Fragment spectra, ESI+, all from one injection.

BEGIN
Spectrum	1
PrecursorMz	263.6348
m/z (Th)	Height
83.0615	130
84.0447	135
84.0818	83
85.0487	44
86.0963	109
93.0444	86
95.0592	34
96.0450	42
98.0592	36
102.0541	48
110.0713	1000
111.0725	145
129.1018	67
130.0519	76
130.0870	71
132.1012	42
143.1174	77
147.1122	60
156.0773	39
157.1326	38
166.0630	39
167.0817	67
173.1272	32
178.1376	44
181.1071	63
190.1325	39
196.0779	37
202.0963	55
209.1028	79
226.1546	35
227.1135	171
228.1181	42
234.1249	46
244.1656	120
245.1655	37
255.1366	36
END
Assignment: No annotation. Retention 118 s.

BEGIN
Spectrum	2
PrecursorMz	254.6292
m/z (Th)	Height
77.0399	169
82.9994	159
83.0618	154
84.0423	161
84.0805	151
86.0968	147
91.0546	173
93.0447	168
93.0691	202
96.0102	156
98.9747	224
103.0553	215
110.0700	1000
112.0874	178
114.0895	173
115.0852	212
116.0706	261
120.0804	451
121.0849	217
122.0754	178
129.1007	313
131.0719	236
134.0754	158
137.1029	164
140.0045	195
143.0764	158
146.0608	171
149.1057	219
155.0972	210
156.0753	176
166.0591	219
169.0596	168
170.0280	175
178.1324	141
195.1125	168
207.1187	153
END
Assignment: Unknown. Retention 120 s.

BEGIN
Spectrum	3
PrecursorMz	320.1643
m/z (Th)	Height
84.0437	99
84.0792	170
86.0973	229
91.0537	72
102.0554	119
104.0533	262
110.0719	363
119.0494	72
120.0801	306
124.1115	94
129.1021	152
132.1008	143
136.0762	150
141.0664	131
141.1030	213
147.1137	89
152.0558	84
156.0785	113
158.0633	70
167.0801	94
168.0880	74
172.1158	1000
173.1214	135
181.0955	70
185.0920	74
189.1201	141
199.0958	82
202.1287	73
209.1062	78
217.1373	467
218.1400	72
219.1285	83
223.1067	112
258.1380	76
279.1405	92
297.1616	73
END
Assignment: Small ions: 102.0554 C4H8NO2+, 86.0973 C5H12N+, 84.0792 C5H10N+. Formula candidates: C13H26N3O4S+ (100% of fragment height). Retention 125 s.

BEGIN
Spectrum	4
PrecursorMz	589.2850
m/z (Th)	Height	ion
116.0702	69	C5H10NO2+
133.0605	70	C4H9N2O3+
157.0601	61	C6H9N2O3+
171.0757	64	C7H11N2O3+
173.1289	86	C8H17N2O2+
182.0463	81
183.1503	125	C10H19N2O+
187.1080	1000	C8H15N2O3+
188.1120	62
197.1280	66	C10H17N2O2+
199.0716	69
201.1223	88	C9H17N2O3+
202.0811	339
203.0677	115
203.1026	75
211.1462	60
215.1415	58
217.0810	74
244.1287	126	C10H18N3O4+
259.1015	60
263.0703	66
268.0930	151	C11H14N3O5+
275.1373	74
285.1196	477
286.1038	289	C11H16N3O6+
287.1071	109
303.1290	217
304.1145	253
313.1470	63
339.1664	66
357.1725	80
375.1862	93
384.1867	177
385.1710	175
403.1824	73
589.2836	60	precursor
END
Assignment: Ion formula probably C24H41N6O11+. Retention 125 s.

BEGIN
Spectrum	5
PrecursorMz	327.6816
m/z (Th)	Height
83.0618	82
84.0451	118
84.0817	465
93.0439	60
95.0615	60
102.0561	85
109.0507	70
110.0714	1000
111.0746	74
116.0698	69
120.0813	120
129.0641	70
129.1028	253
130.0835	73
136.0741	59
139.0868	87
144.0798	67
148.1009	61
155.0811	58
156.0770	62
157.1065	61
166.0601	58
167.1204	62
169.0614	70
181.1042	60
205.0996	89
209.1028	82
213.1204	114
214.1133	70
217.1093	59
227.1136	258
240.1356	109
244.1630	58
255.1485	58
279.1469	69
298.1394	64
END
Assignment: Small ions: 116.0698 C5H10NO2+, 102.0561 C4H8NO2+, 95.0615 C5H7N2+, 84.0817 C5H10N+, 84.0451 C4H6NO+, 83.0618 C4H7N2+. Retention 126 s.

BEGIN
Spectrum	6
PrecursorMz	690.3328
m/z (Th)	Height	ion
86.0967	72	C5H12N+
147.0766	109	C5H11N2O3+
187.1083	224	C8H15N2O3+
187.1449	78	C9H19N2O2+
197.1286	120	C10H17N2O2+
201.1217	75
203.1027	117
215.1029	107
215.1385	110	C10H19N2O3+
217.0816	82
227.0675	121
229.1176	84
231.0983	126
244.0938	144
244.1290	1000
245.0779	120
245.1327	127
262.1028	112
288.1563	60
312.1557	224
316.1500	70
330.1656	420
331.1683	95
344.1435	96
346.1240	113
377.1664	55
401.2377	229
402.2424	55
414.2332	98
420.2355	54
429.2320	128
445.1938	63
448.2300	77
475.1677	78
558.2763	86
690.3393	139
END
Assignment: Ion C28H48N7O13+, likely [M+H]+ of C28H47N7O13; structure open. Retention 136 s.

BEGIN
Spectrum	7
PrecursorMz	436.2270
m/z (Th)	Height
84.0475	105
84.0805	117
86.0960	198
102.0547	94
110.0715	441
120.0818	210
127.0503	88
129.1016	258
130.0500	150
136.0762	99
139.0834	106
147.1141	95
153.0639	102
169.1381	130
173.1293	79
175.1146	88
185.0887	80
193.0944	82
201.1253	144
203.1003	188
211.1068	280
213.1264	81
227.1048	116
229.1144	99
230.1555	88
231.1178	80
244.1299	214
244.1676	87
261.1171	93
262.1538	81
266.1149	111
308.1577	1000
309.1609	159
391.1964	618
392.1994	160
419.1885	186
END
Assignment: Small ions: 102.0547 C4H8NO2+, 86.0960 C5H12N+, 84.0805 C5H10N+. Retention 137 s.

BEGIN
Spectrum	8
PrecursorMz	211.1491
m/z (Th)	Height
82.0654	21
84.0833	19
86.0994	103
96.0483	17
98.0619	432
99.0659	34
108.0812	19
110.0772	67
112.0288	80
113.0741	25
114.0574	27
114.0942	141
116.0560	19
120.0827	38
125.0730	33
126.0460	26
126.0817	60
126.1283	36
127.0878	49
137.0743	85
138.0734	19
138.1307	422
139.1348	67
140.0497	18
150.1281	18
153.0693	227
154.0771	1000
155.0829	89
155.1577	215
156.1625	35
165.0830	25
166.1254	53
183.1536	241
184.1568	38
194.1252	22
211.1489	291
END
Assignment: Neutral losses: CO to 183.1536. Retention 183 s.

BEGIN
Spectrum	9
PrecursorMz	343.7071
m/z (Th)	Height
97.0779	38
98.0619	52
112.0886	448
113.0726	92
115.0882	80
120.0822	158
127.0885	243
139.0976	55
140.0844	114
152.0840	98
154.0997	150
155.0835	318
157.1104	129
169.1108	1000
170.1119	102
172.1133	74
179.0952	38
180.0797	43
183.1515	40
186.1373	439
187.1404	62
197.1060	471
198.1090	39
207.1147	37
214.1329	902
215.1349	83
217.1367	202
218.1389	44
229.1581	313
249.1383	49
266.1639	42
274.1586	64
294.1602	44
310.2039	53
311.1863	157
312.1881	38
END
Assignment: Small ions: 127.0885 C6H11N2O+, 115.0882 C5H11N2O+, 113.0726 C5H9N2O+, 98.0619 C5H8NO+. Retention 215 s.

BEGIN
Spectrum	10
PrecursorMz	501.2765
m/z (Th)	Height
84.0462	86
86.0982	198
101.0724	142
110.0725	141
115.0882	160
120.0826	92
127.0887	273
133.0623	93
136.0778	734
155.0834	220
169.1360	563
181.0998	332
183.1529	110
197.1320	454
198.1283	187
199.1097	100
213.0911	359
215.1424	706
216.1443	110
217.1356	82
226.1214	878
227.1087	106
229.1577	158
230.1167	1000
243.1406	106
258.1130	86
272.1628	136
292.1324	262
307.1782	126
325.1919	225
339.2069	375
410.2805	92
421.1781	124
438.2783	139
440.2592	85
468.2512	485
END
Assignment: Small ions: 115.0882 C5H11N2O+, 101.0724 C4H9N2O+, 86.0982 C5H12N+, 84.0462 C4H6NO+. Retention 220 s.

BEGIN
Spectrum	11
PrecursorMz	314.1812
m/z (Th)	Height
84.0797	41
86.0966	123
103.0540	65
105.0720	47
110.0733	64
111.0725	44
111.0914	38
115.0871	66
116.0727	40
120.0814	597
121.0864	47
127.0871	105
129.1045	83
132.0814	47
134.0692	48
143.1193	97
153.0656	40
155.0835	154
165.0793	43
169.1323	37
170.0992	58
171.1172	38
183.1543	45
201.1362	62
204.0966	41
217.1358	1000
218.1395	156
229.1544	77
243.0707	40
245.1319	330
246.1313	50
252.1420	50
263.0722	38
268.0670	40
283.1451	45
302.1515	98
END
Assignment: Small ions: 115.0871 C5H11N2O+, 86.0966 C5H12N+. Retention 223 s.

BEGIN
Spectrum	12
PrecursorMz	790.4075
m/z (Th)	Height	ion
120.0797	93	C8H10N+
127.0855	38
136.0750	101	C8H10NO+
155.0807	148	C7H11N2O2+
183.1485	29
217.1324	82	C13H17N2O+
229.1534	640	C11H21N2O3+
230.1561	79
233.1266	167
234.1304	37
244.1268	33
245.1270	115
246.1262	22
252.1340	40	C12H18N3O3+
261.1215	273
262.1227	39
270.1419	32
286.1742	331
287.1776	44
302.1466	29
337.2199	66
365.2157	40
383.2265	1000
384.2288	191
385.2284	30
390.1780	42
408.1881	93
409.1923	24
505.2406	57
530.2928	148
531.2969	45
562.2589	63
563.2643	22
627.3445	57
628.3422	34
790.4078	870	precursor
END
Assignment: Likely CCC(C)C(NC(=O)C1CCCN1C(=O)CNC(=O)C1CCCN1C(=O)C(Cc1ccccc1)NC(=O)C1CCCN1C(=O)C(N)Cc1ccc(O)cc1)C(=O)O or a close isomer (C41H55N7O9, [M+H]+). Retention 238 s.
Structure candidates for C41H55N7O9 [M+H]+, most likely first: 0.72 CCC(C)C(NC(=O)C1CCCN1C(=O)CNC(=O)C1CCCN1C(=O)C(Cc1ccccc1)NC(=O)C1CCCN1C(=O)C(N)Cc1ccc(O)cc1)C(=O)O; 0.28 other

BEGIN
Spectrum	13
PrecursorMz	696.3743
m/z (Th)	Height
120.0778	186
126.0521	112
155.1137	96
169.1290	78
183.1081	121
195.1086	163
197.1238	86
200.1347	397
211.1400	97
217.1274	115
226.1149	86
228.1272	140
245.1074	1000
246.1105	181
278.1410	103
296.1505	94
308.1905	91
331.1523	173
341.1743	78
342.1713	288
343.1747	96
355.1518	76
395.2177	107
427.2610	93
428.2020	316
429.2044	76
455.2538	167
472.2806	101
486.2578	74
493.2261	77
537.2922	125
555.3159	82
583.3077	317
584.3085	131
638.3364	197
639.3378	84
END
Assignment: No confident match or formula. Retention 269 s.

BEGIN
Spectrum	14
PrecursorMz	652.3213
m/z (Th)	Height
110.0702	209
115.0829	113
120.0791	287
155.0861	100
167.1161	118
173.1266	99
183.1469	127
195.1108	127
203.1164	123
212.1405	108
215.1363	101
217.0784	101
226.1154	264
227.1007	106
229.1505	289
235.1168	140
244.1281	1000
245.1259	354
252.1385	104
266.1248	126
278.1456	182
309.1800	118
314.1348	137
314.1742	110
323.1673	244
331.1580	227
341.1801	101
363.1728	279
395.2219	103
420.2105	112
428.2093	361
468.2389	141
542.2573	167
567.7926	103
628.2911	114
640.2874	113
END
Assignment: Small ions: 155.0861 C12H11+. Retention 272 s.

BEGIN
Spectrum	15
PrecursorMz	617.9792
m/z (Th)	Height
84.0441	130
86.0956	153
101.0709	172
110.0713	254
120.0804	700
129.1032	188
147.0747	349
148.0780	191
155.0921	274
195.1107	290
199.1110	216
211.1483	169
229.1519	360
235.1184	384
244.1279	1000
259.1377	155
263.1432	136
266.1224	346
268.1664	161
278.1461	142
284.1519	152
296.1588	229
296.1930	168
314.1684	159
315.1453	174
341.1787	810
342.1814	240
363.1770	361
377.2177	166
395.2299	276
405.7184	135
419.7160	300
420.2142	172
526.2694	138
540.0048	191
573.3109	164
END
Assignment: Small ions: 147.0747 C5H11N2O3+, 101.0709 C4H9N2O+, 86.0956 C5H12N+. Retention 283 s.

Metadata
Source given for the study: environmental samples
Instrument: maXis
Preparation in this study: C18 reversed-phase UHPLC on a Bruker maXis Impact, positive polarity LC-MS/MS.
Material: bacterial isolate
Setting: cave
Project: Cave Bacteria Metabolic Profiling
